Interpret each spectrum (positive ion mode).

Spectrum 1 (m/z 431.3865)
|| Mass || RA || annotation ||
|| 165.0906 || 100 || C10H13O2+ ||
|| 137.0949 || 26 ||  ||
|| 151.0774 || 25 ||  ||
|| 152.0813 || 16 ||  ||
|| 166.0930 || 14 ||  ||
|| 191.1456 || 7 ||  ||
|| 410.3330 || 7 ||  ||
|| 136.1166 || 6 ||  ||
|| 208.8814 || 6 ||  ||
|| 161.1342 || 6 ||  ||
|| 123.0793 || 6 ||  ||
|| 119.0862 || 6 || C9H11+ ||
Interpretation: Likely alpha-Tocopherol, Cc1c(C)c2c(c(C)c1O)CCC(C)(CCCC(C)CCCC(C)CCCC(C)C)O2 or a close isomer (C29H50O2, [M+H]+). A better scan would help confirm this. Confidence 0.70. Observed at 474 s.
Ranked candidates for C29H50O2 [M+H]+: alpha-Tocopherol, Cc1c(C)c2c(c(C)c1O)CCC(C)(CCCC(C)CCCC(C)CCCC(C)C)O2: 19%; not listed: 81%

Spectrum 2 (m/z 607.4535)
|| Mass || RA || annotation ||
|| 607.4516 || 100 || precursor ||
|| 337.2341 || 70 || C18H34NaO4+ ||
|| 165.0904 || 21 || C10H13O2+ ||
|| 338.2354 || 10 ||  ||
|| 293.2076 || 8 || C16H30NaO3+ ||
|| 166.0940 || 5 ||  ||
|| 294.2106 || 3 ||  ||
|| 339.2347 || 2 ||  ||
|| 165.0595 || 2 ||  ||
|| 465.3032 || 2 ||  ||
|| 151.0731 || 2 ||  ||
Interpretation: Tentative composition C34H64NaO7+. Observed at 454 s.

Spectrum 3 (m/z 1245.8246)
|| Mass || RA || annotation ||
|| 429.3708 || 100 || C29H49O2+ ||
|| 165.0912 || 61 || C10H13O2+ ||
|| 430.3729 || 26 ||  ||
|| 605.4006 || 13 ||  ||
|| 606.4055 || 7 ||  ||
|| 166.0974 || 4 ||  ||
|| 588.3893 || 4 ||  ||
|| 431.3745 || 4 ||  ||
|| 341.1155 || 4 ||  ||
|| 342.1138 || 3 ||  ||
|| 167.0952 || 2 ||  ||
|| 569.3878 || 2 ||  ||
|| 587.3997 || 2 ||  ||
Interpretation: Tentative composition C70H117O18+. Confidence 0.77. Observed at 449 s.

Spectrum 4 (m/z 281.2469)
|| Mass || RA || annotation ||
|| 95.0851 || 100 || C7H11+ (C11H22O2 lost) ||
|| 133.0990 || 86 ||  ||
|| 105.0708 || 66 || C8H9+ (C10H24O2 lost) ||
|| 119.0864 || 59 || C9H11+ (C9H22O2 lost) ||
|| 91.0555 || 58 ||  ||
|| 93.0704 || 51 || C7H9+ (C11H24O2 lost) ||
|| 107.0856 || 43 || C8H11+ (C10H22O2 lost) ||
|| 109.1021 || 41 || C8H13+ (C10H20O2 lost) ||
|| 79.0554 || 29 ||  ||
|| 147.1188 || 26 ||  ||
|| 81.0706 || 24 || C6H9+ ||
|| 121.1009 || 23 || C9H13+ (C9H20O2 lost) ||
|| 135.1167 || 16 || C10H15+ (C8H18O2 lost) ||
|| 97.0994 || 16 ||  ||
|| 137.0936 || 15 ||  ||
|| 161.1309 || 15 ||  ||
|| 137.1334 || 14 || C10H17+ (C8H16O2 lost) ||
|| 134.1029 || 14 ||  ||
|| 111.0802 || 13 || C7H11O+ (C11H22O lost) ||
|| 123.0793 || 12 ||  ||
|| 175.1464 || 12 ||  ||
|| 189.1679 || 12 ||  ||
|| 123.1185 || 11 ||  ||
|| 77.0364 || 11 ||  ||
|| 103.0577 || 10 ||  ||
|| 106.0720 || 10 ||  ||
|| 149.1331 || 9 || C11H17+ (C7H16O2 lost) ||
|| 165.1645 || 9 || C12H21+ (C6H12O2 lost) ||
Interpretation: Tentatively the lipid FA 18:1;O (C18H34O3, [M+H-H2O]+). Confidence 0.54. Observed at 498 s.

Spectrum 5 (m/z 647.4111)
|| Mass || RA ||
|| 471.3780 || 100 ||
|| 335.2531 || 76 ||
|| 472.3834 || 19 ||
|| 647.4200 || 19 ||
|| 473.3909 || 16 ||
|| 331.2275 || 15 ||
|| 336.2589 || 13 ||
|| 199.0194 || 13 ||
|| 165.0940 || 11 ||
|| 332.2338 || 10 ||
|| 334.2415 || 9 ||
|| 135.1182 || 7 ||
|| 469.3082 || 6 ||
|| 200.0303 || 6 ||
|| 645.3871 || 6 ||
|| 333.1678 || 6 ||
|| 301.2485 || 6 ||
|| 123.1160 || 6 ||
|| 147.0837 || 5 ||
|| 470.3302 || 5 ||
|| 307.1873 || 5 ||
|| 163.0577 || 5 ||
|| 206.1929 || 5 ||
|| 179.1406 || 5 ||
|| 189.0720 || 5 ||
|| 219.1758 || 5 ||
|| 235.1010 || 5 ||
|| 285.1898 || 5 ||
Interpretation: Tentative composition C35H60NaO9+. A better scan would help confirm this. Observed at 474 s.

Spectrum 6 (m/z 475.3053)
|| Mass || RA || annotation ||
|| 177.0547 || 100 || C10H9O3+ ||
|| 145.0290 || 57 || C9H5O2+ ||
|| 146.0324 || 19 ||  ||
|| 178.0572 || 10 ||  ||
|| 149.0596 || 9 || C9H9O2+ ||
|| 134.0430 || 7 ||  ||
|| 151.0380 || 7 || C8H7O3+ ||
|| 137.0569 || 7 ||  ||
|| 135.0378 || 7 ||  ||
|| 406.2947 || 7 ||  ||
|| 190.1325 || 6 ||  ||
|| 154.1777 || 5 ||  ||
|| 199.1483 || 5 || C15H19+ ||
|| 251.0494 || 5 ||  ||
Interpretation: [M+H]+ of C28H42O6; a weak lead is COc1cc(C=CC(=O)OCCCCCCCCC=CCCCCCCCC(=O)O)ccc1O or something close to it. Confidence 0.51. Observed at 481 s.
Ranked candidates for C28H42O6 [M+H]+: COc1cc(C=CC(=O)OCCCCCCCCC=CCCCCCCCC(=O)O)ccc1O: 20%; COC(=O)C=CCCCCCCCCCCCCCCOC(=O)C=Cc1ccc(O)c(OC)c1: 16%; CCCCCCC(CC=CCCCCCCCC(=O)O)OC(=O)C=Cc1ccc(O)c(OC)c1: 3%; not listed: 61%

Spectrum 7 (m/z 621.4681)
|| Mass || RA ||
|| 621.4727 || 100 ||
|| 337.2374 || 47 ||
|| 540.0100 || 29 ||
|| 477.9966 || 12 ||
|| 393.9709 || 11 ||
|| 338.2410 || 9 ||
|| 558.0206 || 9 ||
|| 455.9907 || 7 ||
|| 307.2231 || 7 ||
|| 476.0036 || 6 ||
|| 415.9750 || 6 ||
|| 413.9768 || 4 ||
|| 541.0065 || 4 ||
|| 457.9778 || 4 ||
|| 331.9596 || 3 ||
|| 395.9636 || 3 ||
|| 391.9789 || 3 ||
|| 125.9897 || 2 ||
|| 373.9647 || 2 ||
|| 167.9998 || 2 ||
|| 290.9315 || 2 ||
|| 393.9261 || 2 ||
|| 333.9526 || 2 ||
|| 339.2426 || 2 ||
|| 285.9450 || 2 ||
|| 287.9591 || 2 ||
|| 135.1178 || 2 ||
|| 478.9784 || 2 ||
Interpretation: Tentative composition C35H66NaO7+. A better scan would help confirm this. Observed at 503 s.

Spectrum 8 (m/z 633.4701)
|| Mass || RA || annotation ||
|| 337.2338 || 100 || C18H34NaO4+ ||
|| 338.2374 || 21 ||  ||
|| 633.4692 || 17 || precursor ||
|| 319.2238 || 15 || C18H32NaO3+ ||
|| 320.2285 || 4 ||  ||
|| 331.2232 || 2 ||  ||
Interpretation: C36H66NaO7+; most likely C36H66O7 as [M+Na]+. No structure assigned. Confidence 0.71. Observed at 478 s.
Ranked candidates for C36H66O7 [M+Na]+: CCCCCC=CCC(O)C(O)CCCCCCCC(=O)OC(CCCCCCCC(=O)O)C(O)CC=CCCCCC (in silico): 6%; CCCCCC=CCC(O)C(O)CCCCCCCC(=O)OC(CC=CCCCCC)C(O)CCCCCCCC(=O)O (in silico): 3%; CCCCCCC(O)CC=CCCCCCCC(O)C(=O)OC(CCCCCCC=CCC(O)CCCCCC)C(=O)O (in silico): 3%; not listed: 88%

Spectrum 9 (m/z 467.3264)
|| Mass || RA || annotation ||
|| 188.0700 || 100 || C11H10NO2+ ||
|| 146.0589 || 38 ||  ||
|| 132.0799 || 14 || C9H10N+ ||
|| 205.0959 || 14 || C11H13N2O2+ ||
|| 159.0935 || 12 ||  ||
|| 130.0657 || 9 || C9H8N+ ||
|| 118.0676 || 8 ||  ||
|| 189.0553 || 8 || C11H9O3+ ||
|| 190.0748 || 7 ||  ||
|| 294.3153 || 6 ||  ||
|| 142.0667 || 5 ||  ||
|| 189.0758 || 5 ||  ||
|| 159.0665 || 4 ||  ||
|| 280.1301 || 4 ||  ||
|| 95.0811 || 4 ||  ||
|| 143.0791 || 4 ||  ||
|| 147.0642 || 4 ||  ||
|| 253.0942 || 4 ||  ||
|| 160.1310 || 4 ||  ||
|| 80.0584 || 4 ||  ||
|| 171.0621 || 4 ||  ||
|| 188.0164 || 4 ||  ||
Interpretation: Composition C29H43N2O3+; not identified further. Class: Carboxylic acids and derivatives. A better scan would help confirm this. Confidence 0.96. Observed at 481 s.

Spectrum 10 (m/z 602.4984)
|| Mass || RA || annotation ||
|| 165.0903 || 100 || C10H13O2+ ||
|| 279.2302 || 36 || C18H31O2+ ||
|| 217.1925 || 18 ||  ||
|| 235.2067 || 14 || C16H27O+ ||
|| 135.1151 || 13 ||  ||
|| 297.2379 || 11 ||  ||
|| 261.2206 || 11 || C18H29O+ ||
|| 280.2339 || 11 ||  ||
|| 161.1353 || 11 ||  ||
|| 123.1153 || 10 ||  ||
|| 133.1019 || 10 || C10H13+ ||
|| 243.2074 || 9 ||  ||
|| 109.1006 || 8 || C8H13+ ||
|| 262.2208 || 8 ||  ||
|| 107.0860 || 7 || C8H11+ ||
|| 155.1020 || 7 ||  ||
|| 199.0236 || 6 ||  ||
|| 147.1134 || 6 ||  ||
|| 205.1218 || 6 || C13H17O2+ ||
|| 149.1320 || 5 || C11H17+ ||
|| 179.1402 || 5 ||  ||
|| 97.1026 || 5 ||  ||
|| 173.1192 || 5 ||  ||
|| 137.1288 || 4 ||  ||
|| 156.0780 || 4 ||  ||
|| 165.1308 || 4 ||  ||
|| 99.0807 || 4 || C6H11O+ ||
|| 93.0698 || 4 || C7H9+ ||
Interpretation: Tentative composition C34H68NO7+. Observed at 453 s.

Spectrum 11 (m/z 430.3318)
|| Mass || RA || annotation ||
|| 120.0815 || 100 || C8H10N+ ||
|| 166.0848 || 12 ||  ||
|| 191.1009 || 12 ||  ||
|| 121.0845 || 10 ||  ||
|| 149.0591 || 8 || C9H9O2+ ||
|| 185.1186 || 7 ||  ||
|| 165.0952 || 6 ||  ||
|| 171.1192 || 6 ||  ||
|| 97.1012 || 6 || C7H13+ ||
|| 192.1107 || 6 ||  ||
|| 287.1248 || 5 ||  ||
|| 167.0934 || 5 ||  ||
|| 97.0651 || 5 || C6H9O+ ||
Interpretation: C27H44NO3+; most likely C27H43NO3 as [M+H]+. No structure assigned. A better scan would help confirm this. Confidence 0.90. Observed at 519 s.

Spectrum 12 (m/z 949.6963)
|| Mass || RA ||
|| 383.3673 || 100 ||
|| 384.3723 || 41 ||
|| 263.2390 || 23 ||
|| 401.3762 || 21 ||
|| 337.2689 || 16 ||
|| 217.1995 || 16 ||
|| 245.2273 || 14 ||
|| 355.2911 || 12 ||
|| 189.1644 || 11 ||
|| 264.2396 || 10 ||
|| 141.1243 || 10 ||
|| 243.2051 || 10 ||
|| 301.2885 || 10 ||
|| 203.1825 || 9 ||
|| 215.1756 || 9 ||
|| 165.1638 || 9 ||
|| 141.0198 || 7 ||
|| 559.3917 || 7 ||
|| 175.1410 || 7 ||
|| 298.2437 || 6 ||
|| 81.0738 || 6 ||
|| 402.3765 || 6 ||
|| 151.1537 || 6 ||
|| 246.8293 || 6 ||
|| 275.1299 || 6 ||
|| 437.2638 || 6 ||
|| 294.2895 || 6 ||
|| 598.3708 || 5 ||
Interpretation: By mass alone: 165.1638 C12H21+. Formula: undetermined. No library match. Observed at 467 s.

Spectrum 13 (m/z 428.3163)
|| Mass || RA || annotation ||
|| 120.0816 || 100 || C8H10N+ ||
|| 95.0879 || 18 ||  ||
|| 166.0883 || 17 ||  ||
|| 121.0841 || 15 ||  ||
|| 129.0710 || 8 ||  ||
|| 159.1175 || 7 || C12H15+ ||
|| 103.0513 || 7 ||  ||
|| 146.1041 || 6 ||  ||
|| 52.9361 || 6 ||  ||
|| 64.9412 || 6 ||  ||
|| 142.1142 || 6 ||  ||
|| 185.1331 || 5 || C14H17+ ||
|| 149.0550 || 5 ||  ||
|| 105.0725 || 5 ||  ||
Interpretation: C27H42NO3+; most likely C27H41NO3 as [M+H]+. No structure assigned. Class: Carboxylic acids and derivatives. A better scan would help confirm this. Confidence 0.93. Observed at 497 s.

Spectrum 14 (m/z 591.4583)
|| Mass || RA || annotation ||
|| 591.4603 || 100 || precursor ||
|| 293.2086 || 31 || C16H30NaO3+ ||
|| 321.2440 || 28 || C20H33O3+ ||
|| 322.2478 || 6 ||  ||
|| 294.2097 || 5 ||  ||
|| 533.2490 || 3 ||  ||
|| 173.1303 || 2 ||  ||
|| 204.1739 || 2 ||  ||
|| 112.1237 || 2 ||  ||
|| 184.0712 || 2 ||  ||
|| 247.0848 || 2 ||  ||
|| 323.2465 || 2 ||  ||
|| 167.1031 || 2 ||  ||
|| 460.2172 || 2 ||  ||
|| 137.0960 || 1 || C9H13O+ ||
|| 409.2668 || 1 ||  ||
|| 177.1590 || 1 ||  ||
|| 201.1707 || 1 ||  ||
|| 491.2355 || 1 ||  ||
|| 109.0901 || 1 ||  ||
|| 179.1439 || 1 || C12H19O+ ||
|| 84.9382 || 1 ||  ||
Interpretation: Tentative composition C34H64NaO6+. A better scan would help confirm this. Confidence 0.73. Observed at 510 s.

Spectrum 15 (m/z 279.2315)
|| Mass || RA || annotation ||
|| 95.0854 || 100 || C7H11+ (C11H20O2 lost) ||
|| 81.0698 || 87 || C6H9+ (C12H22O2 lost) ||
|| 109.1004 || 47 || C8H13+ (C10H18O2 lost) ||
|| 79.0545 || 46 || C6H7+ ||
|| 93.0692 || 38 || C7H9+ (C11H22O2 lost) ||
|| 91.0539 || 33 || C7H7+ (C11H24O2 lost) ||
|| 107.0851 || 23 || C8H11+ (C10H20O2 lost) ||
|| 145.1001 || 23 ||  ||
|| 77.0388 || 21 || C6H5+ ||
|| 96.0900 || 20 ||  ||
|| 105.0662 || 16 ||  ||
|| 131.0862 || 15 || C10H11+ (C8H20O2 lost) ||
|| 92.0578 || 10 ||  ||
|| 137.1291 || 10 ||  ||
|| 116.0627 || 10 ||  ||
|| 119.0869 || 10 ||  ||
|| 117.0706 || 9 || C9H9+ (C9H22O2 lost) ||
|| 135.1088 || 9 ||  ||
|| 120.0822 || 8 ||  ||
|| 95.0455 || 7 ||  ||
|| 99.0786 || 7 ||  ||
|| 179.1461 || 6 ||  ||
|| 84.0510 || 6 ||  ||
|| 123.1083 || 6 ||  ||
|| 123.0794 || 6 || C8H11O+ (C10H20O lost) ||
|| 161.1314 || 6 ||  ||
|| 105.0517 || 6 ||  ||
|| 111.0820 || 6 ||  ||
Interpretation: Likely the lipid FA 18:3 (C18H30O2, [M+H]+). Confidence 0.72. Observed at 472 s.

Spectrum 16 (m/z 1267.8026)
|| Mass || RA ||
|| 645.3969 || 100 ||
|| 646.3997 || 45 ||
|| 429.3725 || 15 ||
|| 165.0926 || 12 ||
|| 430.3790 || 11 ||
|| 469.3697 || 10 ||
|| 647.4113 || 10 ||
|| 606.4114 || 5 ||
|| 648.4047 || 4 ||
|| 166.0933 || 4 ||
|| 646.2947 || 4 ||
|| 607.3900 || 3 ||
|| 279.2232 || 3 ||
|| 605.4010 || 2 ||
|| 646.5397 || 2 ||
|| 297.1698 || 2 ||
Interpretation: Tentative composition C70H116NaO18+. Some main peaks are unassigned, so the spectrum may be mixed. Observed at 449 s.

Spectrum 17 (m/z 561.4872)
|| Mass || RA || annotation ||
|| 245.2242 || 100 ||  ||
|| 147.1155 || 92 ||  ||
|| 263.2348 || 71 ||  ||
|| 175.1473 || 68 || C13H19+ ||
|| 109.1010 || 66 || C8H13+ ||
|| 119.0858 || 61 || C9H11+ ||
|| 133.1009 || 61 || C10H13+ ||
|| 97.1013 || 47 || C7H13+ ||
|| 161.1329 || 47 || C12H17+ ||
|| 149.1321 || 46 || C11H17+ ||
|| 95.0840 || 44 ||  ||
|| 561.4902 || 42 || precursor ||
|| 179.1416 || 40 ||  ||
|| 207.1752 || 36 || C14H23O+ ||
|| 135.1194 || 34 ||  ||
|| 107.0853 || 34 || C8H11+ ||
|| 165.1621 || 31 ||  ||
|| 151.1100 || 30 ||  ||
|| 121.1034 || 30 ||  ||
|| 137.0985 || 30 ||  ||
|| 163.1482 || 28 || C12H19+ ||
|| 151.1472 || 26 || C11H19+ ||
|| 137.1323 || 26 || C10H17+ ||
|| 123.1166 || 25 || C9H15+ ||
|| 111.1168 || 25 || C8H15+ ||
|| 81.0709 || 25 ||  ||
|| 543.4747 || 24 || C36H63O3+ (H2O lost) ||
|| 193.1549 || 24 ||  ||
Interpretation: Composition C36H65O4+; not identified further. Class: Fatty Acyls. Confidence 1.00. Observed at 495 s.

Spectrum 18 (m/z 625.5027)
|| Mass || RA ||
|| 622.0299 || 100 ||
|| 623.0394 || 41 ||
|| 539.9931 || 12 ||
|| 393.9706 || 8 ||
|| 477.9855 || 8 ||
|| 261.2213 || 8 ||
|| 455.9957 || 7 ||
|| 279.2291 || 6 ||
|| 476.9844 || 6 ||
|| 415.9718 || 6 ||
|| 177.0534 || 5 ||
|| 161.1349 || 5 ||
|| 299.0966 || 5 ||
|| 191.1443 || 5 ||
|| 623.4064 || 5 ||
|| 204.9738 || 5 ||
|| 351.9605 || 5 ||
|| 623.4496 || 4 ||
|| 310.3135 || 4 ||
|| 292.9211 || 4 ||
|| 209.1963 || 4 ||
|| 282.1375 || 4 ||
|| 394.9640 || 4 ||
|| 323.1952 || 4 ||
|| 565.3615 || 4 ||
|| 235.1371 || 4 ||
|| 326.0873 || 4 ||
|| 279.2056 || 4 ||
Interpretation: Tentative composition C37H69O7+. Another ion of the same compound would help confirm this. Some main peaks are unassigned, so the spectrum may be mixed. Observed at 523 s.

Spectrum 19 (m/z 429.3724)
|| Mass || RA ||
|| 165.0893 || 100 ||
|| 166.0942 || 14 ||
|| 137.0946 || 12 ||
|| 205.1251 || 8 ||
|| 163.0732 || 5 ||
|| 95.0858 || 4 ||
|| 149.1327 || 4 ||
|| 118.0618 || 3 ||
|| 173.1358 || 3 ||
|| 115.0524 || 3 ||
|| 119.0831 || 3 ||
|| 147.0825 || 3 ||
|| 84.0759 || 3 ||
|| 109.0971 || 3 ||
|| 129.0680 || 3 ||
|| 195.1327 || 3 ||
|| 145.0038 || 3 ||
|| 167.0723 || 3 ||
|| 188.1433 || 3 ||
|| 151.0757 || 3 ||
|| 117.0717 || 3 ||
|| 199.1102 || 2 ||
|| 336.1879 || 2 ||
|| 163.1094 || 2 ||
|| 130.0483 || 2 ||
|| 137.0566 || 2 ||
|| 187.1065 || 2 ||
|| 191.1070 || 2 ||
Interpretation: Tentative composition C29H49O2+. A better scan would help confirm this. Some main peaks are unassigned, so the spectrum may be mixed. Observed at 446 s.

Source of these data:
Organism or sample type: Mus musculus
MS platform: maXis
Study design: Mouse fecal samples were collected longitudinally before and after antibiotic treatment, with mice gavaged with different bile acids. The design follows each mouse over time: pre-antibiotic, during treatment, and recovery.
Preparation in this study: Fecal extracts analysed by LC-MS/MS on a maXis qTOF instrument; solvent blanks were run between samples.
Run details: material: feces; method: maXis qTOF, LC-MS/MS; treatment: antibiotics (ampicillin, vancomycin, neomycin, metronidazole) and bile acid gavage; time: week 2, t=0
Project: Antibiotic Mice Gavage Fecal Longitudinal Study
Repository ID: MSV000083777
